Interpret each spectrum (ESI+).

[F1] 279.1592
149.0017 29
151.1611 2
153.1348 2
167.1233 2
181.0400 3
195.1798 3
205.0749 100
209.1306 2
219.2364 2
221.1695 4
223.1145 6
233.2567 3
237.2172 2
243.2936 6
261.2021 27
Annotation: Composition C16H23O4+; not identified further. A better scan would help confirm this. Some main peaks are unassigned, so the spectrum may be mixed. Observed at 679 s.

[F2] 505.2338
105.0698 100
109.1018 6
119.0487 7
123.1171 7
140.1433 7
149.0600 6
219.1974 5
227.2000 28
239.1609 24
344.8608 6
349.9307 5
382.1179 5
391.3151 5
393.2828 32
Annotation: Fragments with one fitting formula: 140.1433 C9H18N+, 123.1171 C9H15+, 109.1018 C8H13+, 105.0698 C8H9+. No confident formula. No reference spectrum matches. Observed at 679 s.

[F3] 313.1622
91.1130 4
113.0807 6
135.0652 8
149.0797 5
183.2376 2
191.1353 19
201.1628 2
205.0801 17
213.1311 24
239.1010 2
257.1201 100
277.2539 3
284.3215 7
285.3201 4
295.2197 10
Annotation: Tentative composition C14H26NaO6+. A better scan would help confirm this. Some main peaks are unassigned, so the spectrum may be mixed. Observed at 685 s.

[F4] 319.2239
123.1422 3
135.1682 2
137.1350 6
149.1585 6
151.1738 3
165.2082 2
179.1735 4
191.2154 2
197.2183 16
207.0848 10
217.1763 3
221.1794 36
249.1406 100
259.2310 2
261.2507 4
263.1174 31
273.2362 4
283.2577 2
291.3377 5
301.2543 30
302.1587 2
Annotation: Tentative composition C18H32NaO3+. A better scan would help confirm this. Some main peaks are unassigned, so the spectrum may be mixed. Observed at 686 s.

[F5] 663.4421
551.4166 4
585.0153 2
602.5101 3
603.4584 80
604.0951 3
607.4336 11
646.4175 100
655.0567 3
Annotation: Mass differences fit NH3 to 646.4175. No confident formula. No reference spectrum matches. Observed at 688 s.

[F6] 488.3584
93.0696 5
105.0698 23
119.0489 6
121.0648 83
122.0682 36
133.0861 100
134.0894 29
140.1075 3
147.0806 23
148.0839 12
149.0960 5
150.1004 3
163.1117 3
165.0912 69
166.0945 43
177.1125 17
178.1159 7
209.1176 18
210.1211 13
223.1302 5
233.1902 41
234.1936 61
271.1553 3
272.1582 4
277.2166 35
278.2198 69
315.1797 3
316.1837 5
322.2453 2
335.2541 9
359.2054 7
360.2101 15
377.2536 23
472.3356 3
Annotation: Tentatively CC(C)(C)CC(C)(C)c1ccc(OCCOCCOCCOCCOCCOCCO)cc1 (C26H46O7, [M+NH4]+). Observed at 693 s.
Possible structures for C26H46O7 [M+NH4]+ (probability): CC(C)(C)CC(C)(C)c1ccc(OCCOCCOCCOCCOCCOCCO)cc1 (0.63) | something else (0.37)
Annotated peaks: m/z 377.2536 C19H37O7+ | m/z 359.2054 C18H31O7+ | m/z 233.1902 C16H25O+ | m/z 209.1176 C12H17O3+ | m/z 165.0912 C10H13O2+ | m/z 149.0960 C10H13O+ | m/z 147.0806 C10H11O+ | m/z 121.0648 C8H9O+ | m/z 119.0489 C8H7O+ | m/z 105.0698 C8H9+ | m/z 93.0696 C7H9+

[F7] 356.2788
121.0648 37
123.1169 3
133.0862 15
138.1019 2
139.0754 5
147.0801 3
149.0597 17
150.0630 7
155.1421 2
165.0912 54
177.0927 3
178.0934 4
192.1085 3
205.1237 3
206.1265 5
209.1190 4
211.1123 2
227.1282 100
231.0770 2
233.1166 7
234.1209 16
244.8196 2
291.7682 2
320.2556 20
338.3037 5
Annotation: Likely formula C20H34O4 ([M+NH4]+, ion C20H38NO4+). Observed at 698 s.
Possible structures for C20H34O4 [M+NH4]+ (probability): CC(C)(C)CC(C)(C)c1ccc(OCCOCCOCCO)cc1 (0.28) | 2-[2-(2-octoxyethoxy)ethoxy]ethoxybenzene, CCCCCCCCOCCOCCOCCOc1ccccc1 (0.05) | something else (0.67)
Annotated peaks: m/z 227.1282 C12H19O4+ | m/z 165.0912 C10H13O2+ | m/z 149.0597 C9H9O2+ | m/z 139.0754 C8H11O2+ | m/z 121.0648 C8H9O+

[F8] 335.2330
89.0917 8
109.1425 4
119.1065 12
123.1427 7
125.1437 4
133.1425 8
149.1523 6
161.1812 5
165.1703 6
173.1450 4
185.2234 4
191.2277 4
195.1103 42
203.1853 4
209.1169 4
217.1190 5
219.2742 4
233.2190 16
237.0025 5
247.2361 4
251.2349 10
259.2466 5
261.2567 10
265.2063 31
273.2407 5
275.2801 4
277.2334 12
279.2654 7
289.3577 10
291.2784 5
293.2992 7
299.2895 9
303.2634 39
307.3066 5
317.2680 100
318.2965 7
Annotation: Tentative composition C19H31N2O3+. Some main peaks are unassigned, so the spectrum may be mixed. Observed at 700 s.

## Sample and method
Source: Homo sapiens
MS platform: LTQ Orbitrap Velos
Time: 0 h
Material: primary human microvascular endothelial cells
Method: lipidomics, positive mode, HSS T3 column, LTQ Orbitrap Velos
Extract: MPLEx chloroform phase (lipids)
Treatment: mock infection
Dataset: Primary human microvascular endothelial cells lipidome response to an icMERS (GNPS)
